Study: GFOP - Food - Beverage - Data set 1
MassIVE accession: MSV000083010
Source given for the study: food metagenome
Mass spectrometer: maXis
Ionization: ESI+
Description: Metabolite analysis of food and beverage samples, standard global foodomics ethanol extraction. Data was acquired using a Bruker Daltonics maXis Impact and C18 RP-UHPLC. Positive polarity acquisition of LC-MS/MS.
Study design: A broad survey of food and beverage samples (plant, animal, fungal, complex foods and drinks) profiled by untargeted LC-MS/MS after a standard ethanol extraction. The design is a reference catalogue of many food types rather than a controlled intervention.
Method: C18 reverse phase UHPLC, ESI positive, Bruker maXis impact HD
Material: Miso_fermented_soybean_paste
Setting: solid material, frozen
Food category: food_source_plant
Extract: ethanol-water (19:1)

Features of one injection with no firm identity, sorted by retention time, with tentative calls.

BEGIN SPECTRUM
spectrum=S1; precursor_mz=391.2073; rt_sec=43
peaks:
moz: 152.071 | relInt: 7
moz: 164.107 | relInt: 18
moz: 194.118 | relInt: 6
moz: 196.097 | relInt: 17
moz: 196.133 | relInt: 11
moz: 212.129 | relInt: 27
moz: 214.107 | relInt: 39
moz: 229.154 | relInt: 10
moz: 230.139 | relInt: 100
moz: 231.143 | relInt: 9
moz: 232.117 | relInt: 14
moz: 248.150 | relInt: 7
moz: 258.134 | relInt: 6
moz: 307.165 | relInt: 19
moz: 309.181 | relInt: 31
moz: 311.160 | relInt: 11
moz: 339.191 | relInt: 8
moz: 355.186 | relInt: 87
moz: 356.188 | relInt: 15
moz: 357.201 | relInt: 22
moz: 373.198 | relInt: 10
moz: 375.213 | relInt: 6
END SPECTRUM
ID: Losses from the precursor: H2O to 373.198, 2 H2O to 355.186. Ion C17H31N2O8+, likely [M+H]+ of C17H30N2O8; structure open. Class: Carboxylic acids and derivatives.

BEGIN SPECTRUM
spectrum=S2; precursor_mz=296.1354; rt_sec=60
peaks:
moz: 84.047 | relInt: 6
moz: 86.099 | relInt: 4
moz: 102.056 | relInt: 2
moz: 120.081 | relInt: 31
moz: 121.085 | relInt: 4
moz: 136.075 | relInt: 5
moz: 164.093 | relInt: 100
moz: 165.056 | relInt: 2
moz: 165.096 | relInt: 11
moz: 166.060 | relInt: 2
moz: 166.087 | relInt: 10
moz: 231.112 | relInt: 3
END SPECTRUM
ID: Losses from the precursor: C5H8O4 to 164.093. [M+H]+ of C12H17N5O4; a weak lead is n6-ethyladenosine, CCNc1ncnc2c1ncn2C1OC(CO)C(O)C1O or something close to it. Class: Purine nucleosides.
Possible structures for C12H17N5O4 [M+H]+ (probability): N6,N6-Dimethyladenosine, CN(C)c1ncnc2c1ncn2C1OC(CO)C(O)C1O, p=0.16; n6-ethyladenosine, CCNc1ncnc2c1ncn2C1OC(CO)C(O)C1O, p=0.03; not listed, p=0.81

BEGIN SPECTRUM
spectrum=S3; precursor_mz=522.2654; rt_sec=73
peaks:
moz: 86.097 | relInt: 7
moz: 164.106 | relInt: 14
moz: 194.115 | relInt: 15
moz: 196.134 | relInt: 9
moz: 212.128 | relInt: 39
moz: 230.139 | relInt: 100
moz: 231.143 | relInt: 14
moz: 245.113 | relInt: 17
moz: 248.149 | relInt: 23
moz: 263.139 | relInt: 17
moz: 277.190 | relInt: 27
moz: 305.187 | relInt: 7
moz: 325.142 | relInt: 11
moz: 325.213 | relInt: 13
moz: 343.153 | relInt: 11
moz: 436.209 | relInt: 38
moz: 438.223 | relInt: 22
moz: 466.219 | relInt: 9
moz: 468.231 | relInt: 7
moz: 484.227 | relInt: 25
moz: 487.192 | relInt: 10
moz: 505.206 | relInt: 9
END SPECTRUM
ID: Low-mass fragments fit 86.097 C5H12N+.

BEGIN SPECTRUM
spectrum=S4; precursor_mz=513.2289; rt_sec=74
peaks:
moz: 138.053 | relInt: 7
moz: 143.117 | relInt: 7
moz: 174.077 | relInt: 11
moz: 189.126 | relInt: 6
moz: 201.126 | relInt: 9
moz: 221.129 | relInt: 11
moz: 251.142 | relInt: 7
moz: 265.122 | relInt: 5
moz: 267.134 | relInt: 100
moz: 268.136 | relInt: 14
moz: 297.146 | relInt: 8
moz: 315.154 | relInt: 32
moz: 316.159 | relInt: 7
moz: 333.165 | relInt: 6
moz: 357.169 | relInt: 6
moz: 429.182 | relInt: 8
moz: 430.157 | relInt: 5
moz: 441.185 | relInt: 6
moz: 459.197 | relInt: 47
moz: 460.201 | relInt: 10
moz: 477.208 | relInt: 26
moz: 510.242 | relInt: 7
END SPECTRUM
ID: Losses from the precursor: 2 H2O to 477.208, 3 H2O to 459.197. Ion C20H37N2O13+, likely [M+H]+ of C20H36N2O13; structure open.

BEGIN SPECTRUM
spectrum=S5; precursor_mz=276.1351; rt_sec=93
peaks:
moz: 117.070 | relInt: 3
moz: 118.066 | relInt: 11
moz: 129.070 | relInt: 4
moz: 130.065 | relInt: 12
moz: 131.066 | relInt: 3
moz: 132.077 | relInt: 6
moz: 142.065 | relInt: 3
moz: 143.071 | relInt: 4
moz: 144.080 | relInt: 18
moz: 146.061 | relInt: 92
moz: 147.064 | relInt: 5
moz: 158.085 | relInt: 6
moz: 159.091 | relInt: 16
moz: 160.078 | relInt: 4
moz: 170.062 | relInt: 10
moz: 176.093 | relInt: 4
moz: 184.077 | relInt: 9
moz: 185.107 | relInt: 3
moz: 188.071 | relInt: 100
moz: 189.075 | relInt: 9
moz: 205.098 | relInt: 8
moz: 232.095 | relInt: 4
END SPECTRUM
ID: Likely Alanyl-tryptophan, CC(N)C(=O)NC(Cc1c[nH]c2ccccc12)C(=O)O or a close isomer (C14H17N3O3, [M+H]+). Class: Carboxylic acids and derivatives.
Possible structures for C14H17N3O3 [M+H]+ (probability): Alanyl-tryptophan, CC(N)C(=O)NC(Cc1c[nH]c2ccccc12)C(=O)O, p=0.71; not listed, p=0.29

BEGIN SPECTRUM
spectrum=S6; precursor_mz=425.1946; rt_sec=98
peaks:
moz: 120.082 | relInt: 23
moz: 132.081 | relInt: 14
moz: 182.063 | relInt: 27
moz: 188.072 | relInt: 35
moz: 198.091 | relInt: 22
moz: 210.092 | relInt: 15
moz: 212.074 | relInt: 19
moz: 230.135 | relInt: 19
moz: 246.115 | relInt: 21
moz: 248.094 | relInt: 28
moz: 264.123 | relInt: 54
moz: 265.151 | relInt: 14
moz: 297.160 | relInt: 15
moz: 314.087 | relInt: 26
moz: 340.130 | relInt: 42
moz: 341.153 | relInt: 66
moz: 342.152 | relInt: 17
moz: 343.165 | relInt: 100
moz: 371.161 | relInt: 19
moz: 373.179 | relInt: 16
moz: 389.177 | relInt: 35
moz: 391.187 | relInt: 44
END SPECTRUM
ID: Low-mass fragments fit 132.081 C9H10N+, 120.082 C8H10N+. Often a marker: 120.082 (phenylalanine immonium); isomers are possible.

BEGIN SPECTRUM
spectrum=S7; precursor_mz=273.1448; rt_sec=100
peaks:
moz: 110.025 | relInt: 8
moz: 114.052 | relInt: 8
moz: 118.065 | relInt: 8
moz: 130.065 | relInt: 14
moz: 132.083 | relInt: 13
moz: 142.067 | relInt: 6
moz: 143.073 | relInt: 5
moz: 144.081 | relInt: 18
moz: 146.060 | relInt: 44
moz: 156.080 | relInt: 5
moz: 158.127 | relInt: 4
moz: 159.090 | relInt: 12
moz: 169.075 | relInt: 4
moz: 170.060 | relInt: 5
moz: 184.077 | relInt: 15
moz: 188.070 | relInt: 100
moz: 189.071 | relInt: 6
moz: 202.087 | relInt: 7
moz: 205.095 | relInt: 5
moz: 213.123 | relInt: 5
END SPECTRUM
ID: No annotation.

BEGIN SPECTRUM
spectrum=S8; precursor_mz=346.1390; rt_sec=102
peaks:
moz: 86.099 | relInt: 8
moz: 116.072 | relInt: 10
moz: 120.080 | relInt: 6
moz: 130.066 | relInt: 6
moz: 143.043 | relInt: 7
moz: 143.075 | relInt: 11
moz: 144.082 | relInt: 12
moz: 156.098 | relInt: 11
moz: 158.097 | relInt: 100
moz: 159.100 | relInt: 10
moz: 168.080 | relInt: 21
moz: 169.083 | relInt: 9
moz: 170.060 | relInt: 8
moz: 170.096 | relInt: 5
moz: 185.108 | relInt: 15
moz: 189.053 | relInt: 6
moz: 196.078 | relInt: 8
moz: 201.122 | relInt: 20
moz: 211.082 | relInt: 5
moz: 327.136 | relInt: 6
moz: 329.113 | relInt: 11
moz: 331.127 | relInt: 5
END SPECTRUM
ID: Losses from the precursor: NH3 to 329.113. Low-mass fragments fit 158.097 C11H12N+, 144.082 C10H10N+, 120.080 C8H10N+.
